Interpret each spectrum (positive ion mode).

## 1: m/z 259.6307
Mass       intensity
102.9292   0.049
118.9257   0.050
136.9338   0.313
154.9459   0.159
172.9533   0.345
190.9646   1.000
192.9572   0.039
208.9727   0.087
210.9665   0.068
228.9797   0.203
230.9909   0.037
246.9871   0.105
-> Reads as inorganic or metal-containing ion. Estimated probability 0.80. Elutes at 6.7 min.

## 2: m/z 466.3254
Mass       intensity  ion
98.9890    0.036
155.0117   0.051
294.3144   1.000      C20H40N+ loss of C3H9O6P
295.3178   0.214
312.3254   0.222      C20H42NO+ loss of C3H7O5P
313.3270   0.036
317.2450   0.049
392.2883   0.038
-> Composition C23H49NO6P+; not identified further. Likely class: Glycerophospholipids. This scan alone may not settle the call. Estimated probability 0.95. Elutes at 7.4 min.

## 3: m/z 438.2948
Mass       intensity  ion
84.0845    0.042
98.9903    0.046
109.1072   0.043
142.0286   0.033
155.0115   0.115      C3H8O5P+
266.2833   1.000      C18H36N+ loss of C3H9O6P
267.2871   0.212
284.2934   0.260
285.2964   0.046
364.2616   0.040
438.2937   0.036      C21H45NO6P+ precursor
-> Ion C21H45NO6P+, likely [M+H]+ of C21H44NO6P; structure open. This scan alone may not settle the call. Estimated probability 0.75. Elutes at 6.7 min.

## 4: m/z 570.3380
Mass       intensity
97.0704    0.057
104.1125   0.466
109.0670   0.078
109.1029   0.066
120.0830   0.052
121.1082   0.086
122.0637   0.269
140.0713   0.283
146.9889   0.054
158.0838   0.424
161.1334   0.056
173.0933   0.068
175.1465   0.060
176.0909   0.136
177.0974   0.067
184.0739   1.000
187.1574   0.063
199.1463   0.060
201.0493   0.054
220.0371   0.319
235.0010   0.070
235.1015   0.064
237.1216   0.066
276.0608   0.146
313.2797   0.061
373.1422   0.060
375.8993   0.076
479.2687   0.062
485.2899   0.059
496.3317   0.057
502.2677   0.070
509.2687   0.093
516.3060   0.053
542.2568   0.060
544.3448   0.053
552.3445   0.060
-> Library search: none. No formula scored well. Fragments with one fitting formula: 161.1334 C12H17+, 140.0713 C7H10NO2+. Elutes at 6.7 min.

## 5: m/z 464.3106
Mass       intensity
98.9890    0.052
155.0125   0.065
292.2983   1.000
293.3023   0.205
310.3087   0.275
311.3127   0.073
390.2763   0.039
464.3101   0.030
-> Composition C23H47NO6P+; not identified further. This scan alone may not settle the call. Elutes at 6.9 min.

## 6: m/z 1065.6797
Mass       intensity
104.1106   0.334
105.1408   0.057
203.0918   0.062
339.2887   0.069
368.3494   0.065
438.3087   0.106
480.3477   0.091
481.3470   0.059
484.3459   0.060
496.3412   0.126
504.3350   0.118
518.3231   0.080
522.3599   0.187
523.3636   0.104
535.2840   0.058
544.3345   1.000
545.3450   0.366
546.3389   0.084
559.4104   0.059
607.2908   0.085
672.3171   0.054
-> Composition C52H104N2NaO14P2+; not identified further. Some main peaks are unassigned, so the spectrum may be mixed. Elutes at 6.8 min.

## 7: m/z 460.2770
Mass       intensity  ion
100.0804   0.037
119.0887   0.035
120.9706   0.044
146.0005   0.107      C4H5NO3P+
146.0354   0.035
149.1007   0.075
158.0900   0.038
172.9560   0.051
174.0999   0.033
176.9934   1.000      C3H7NaO5P+
179.0026   0.035
184.0814   0.041
190.9640   0.102
194.9995   0.089
200.1191   0.033
203.1423   0.050      C14H19O+
210.9712   0.048
216.9711   0.042
228.9806   0.118
246.9823   0.065
266.2861   0.131      C18H36N+ loss of C3H8NaO6P
267.2903   0.074
270.9283   0.042
284.2934   0.064
308.2932   0.040      C18H39NNaO+ loss of C3H5O5P
337.2741   0.097
364.9803   0.034
399.2233   0.105
401.2358   0.046
417.1659   0.038
417.2368   0.969      C19H39NaO6P+ loss of C2H5N
418.2339   0.127      C18H38NNaO6P+ loss of C3H6
451.2039   0.036
452.2178   0.034
454.2311   0.034
460.2736   0.053
-> Tentatively the lipid LPE O-16:1 (C21H44NO6P, [M+Na]+). Estimated probability 0.59. Elutes at 6.7 min.

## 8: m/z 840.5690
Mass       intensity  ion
104.1104   0.640
110.0738   0.071
130.0916   0.059
184.0706   0.064
231.0128   0.057
237.1890   0.056
261.1556   0.052
334.2736   0.050
368.1688   0.050      C16H27NNaO7+
427.2932   0.055
428.2727   0.055
437.2365   0.057
438.2938   0.092
447.8348   0.064
464.2133   0.051
485.2630   0.620      C23H43NaO7P+
486.2736   0.127
497.2150   0.067
522.3574   0.169      C26H53NO7P+
526.3167   0.050      C24H49NO9P+
542.3283   0.050
544.3383   1.000
545.3305   0.232
546.3384   0.068
612.2955   0.056
665.4150   0.059      C35H63NaO8P+ loss of C9H21NO2
-> Tentatively the lipid PC 36:2;O2 (C44H84NO10P, [M+Na]+). Another ion of the same compound would help confirm this. Estimated probability 0.61. Elutes at 6.8 min.

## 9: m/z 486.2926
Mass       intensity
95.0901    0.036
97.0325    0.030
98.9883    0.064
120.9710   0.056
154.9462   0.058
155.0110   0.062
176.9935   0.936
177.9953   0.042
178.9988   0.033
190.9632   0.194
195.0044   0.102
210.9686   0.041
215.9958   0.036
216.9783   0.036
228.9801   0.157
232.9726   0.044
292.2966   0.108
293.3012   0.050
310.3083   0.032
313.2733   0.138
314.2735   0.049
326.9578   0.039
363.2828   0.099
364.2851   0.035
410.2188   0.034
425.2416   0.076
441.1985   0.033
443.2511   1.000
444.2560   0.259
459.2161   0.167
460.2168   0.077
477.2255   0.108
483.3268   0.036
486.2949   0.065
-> Composition C23H46NNaO6P+; not identified further. Elutes at 6.9 min.

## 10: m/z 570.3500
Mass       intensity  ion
86.1041    0.061
95.0915    0.097
104.1125   0.723
105.1153   0.059
113.0848   0.048
125.0038   0.077
146.9840   0.466      C4H4O4P+
164.9939   0.063
169.0240   0.051
169.1257   0.044
184.0739   0.545
206.0554   0.081      C5H14NNaO4P+
216.9807   0.048
219.1428   0.049
223.1057   0.048
239.2370   0.043      C16H31O+
258.0048   0.052
269.1291   0.043
282.9736   0.047
297.1125   0.055
335.0764   0.057
337.1986   0.069
362.1292   0.044
365.3018   0.162      C21H42NaO3+
389.2940   0.070
407.8304   0.044
449.1960   0.053
462.1677   0.051
465.2433   0.062
467.2440   0.045
511.2781   1.000      C25H45NaO7P+ loss of C3H9N
512.2803   0.324
513.2800   0.089
527.1437   0.052
530.3528   0.047
570.3502   0.051      C28H54NNaO7P+ precursor
-> Tentatively the lipid LPC 20:2 (C28H54NO7P, [M+Na]+). Estimated probability 0.50. Elutes at 6.9 min.

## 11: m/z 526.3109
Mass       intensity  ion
86.1012    0.036
88.0448    0.035
98.9877    0.096
104.1113   0.184
125.0051   0.087
155.0133   0.122
173.0222   0.102      C3H10O6P+
184.0745   1.000      C5H15NO4P+
185.0782   0.095
267.2678   0.035
341.3028   0.578
342.3041   0.141
354.2990   0.078      C21H40NO3+ loss of C3H9O6P
524.3655   0.040
-> Tentatively the lipid LPS 18:0 (C24H48NO9P, [M+H]+). Estimated probability 0.57. Elutes at 7.5 min.

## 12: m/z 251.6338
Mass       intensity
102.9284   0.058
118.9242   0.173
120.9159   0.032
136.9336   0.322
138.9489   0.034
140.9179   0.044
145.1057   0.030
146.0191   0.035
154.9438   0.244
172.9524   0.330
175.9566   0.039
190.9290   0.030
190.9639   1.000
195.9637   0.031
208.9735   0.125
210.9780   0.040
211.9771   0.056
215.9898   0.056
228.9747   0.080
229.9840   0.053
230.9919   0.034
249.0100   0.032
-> Reads as inorganic or metal-containing ion. Estimated probability 0.80. Elutes at 6.8 min.

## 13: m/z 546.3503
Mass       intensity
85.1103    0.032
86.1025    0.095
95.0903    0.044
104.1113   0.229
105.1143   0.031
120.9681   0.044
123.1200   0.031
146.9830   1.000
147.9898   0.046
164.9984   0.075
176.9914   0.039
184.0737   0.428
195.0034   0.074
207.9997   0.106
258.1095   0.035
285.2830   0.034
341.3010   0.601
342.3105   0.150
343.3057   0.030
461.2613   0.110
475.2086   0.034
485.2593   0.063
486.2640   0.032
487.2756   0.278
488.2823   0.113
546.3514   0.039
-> Best ion formula, uncertain: C26H54NNaO7P+. This scan alone may not settle the call. Elutes at 7.1 min.

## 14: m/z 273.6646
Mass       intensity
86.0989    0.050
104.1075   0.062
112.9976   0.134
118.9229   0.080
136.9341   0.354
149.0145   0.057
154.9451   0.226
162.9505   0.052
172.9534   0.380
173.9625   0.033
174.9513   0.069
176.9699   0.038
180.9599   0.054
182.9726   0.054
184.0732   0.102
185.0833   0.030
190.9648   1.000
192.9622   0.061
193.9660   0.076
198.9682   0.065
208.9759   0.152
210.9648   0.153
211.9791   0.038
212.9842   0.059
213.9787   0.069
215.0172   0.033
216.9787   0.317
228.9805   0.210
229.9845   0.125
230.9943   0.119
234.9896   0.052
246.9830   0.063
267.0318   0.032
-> Reads as inorganic or metal-containing ion. Estimated probability 0.80. Elutes at 6.9 min.

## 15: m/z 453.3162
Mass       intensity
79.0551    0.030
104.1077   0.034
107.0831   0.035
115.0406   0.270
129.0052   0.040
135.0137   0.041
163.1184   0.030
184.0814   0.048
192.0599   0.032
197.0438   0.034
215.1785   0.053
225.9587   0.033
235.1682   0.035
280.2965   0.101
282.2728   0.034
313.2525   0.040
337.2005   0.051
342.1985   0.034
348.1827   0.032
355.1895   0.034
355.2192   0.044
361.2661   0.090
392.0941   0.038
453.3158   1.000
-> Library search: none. No formula scored well. Fragments with one fitting formula: 104.1077 C5H14NO+, 79.0551 C6H7+. Elutes at 6.9 min.

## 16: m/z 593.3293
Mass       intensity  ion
104.1083   0.129
123.0216   0.043
125.1371   0.047
147.1014   0.045      C7H15O3+
159.1220   0.088
161.1265   0.049
166.9956   0.046
172.0994   0.077
180.1014   0.248      C10H14NO2+
181.1087   0.094      C8H13N4O+
195.1375   0.047      C12H19O2+
216.0688   0.045
225.1606   0.043      C12H21N2O2+
229.1640   0.047
241.1903   0.053      C13H25N2O2+
254.1732   0.057
261.1016   0.053      C17H13N2O+
273.2283   0.042      C13H29N4O2+
283.0203   0.045
296.1885   0.047
297.8699   0.043
299.1363   0.101      C12H19N4O5+
300.1414   0.108
301.1527   1.000
302.1595   0.303      C14H24NO6+
303.1790   0.052
319.2420   0.052      C24H31+
337.2503   0.055      C19H33N2O3+
346.9269   0.043
442.2131   0.045
447.2788   0.043      C32H35N2+ loss of CH10N2O6
452.0807   0.042
457.2011   0.060
462.2972   0.061      C25H40N3O5+ loss of C8H5NO
475.2260   0.055
591.3253   0.049
-> Best ion formula, uncertain: C33H45N4O6+. Estimated probability 0.66. Elutes at 7.1 min.
Ranked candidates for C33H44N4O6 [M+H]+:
Urobilinogen, CCC1=C(C)C(Cc2[nH]c(Cc3[nH]c(CC4NC(=O)C(C)=C4CC)c(C)c3CCC(=O)O)c(CCC(=O)O)c2C)NC1=O: 0.22
none of these: 0.78

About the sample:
Species: Mus musculus
Instrument: maXis 4G
Sample: extract: methanol-water (7:3); material: caecum; treatment: PLT bile acid gavage
Dataset: Bile acids gavage experiment
Keywords: bile acids, mice
Accession: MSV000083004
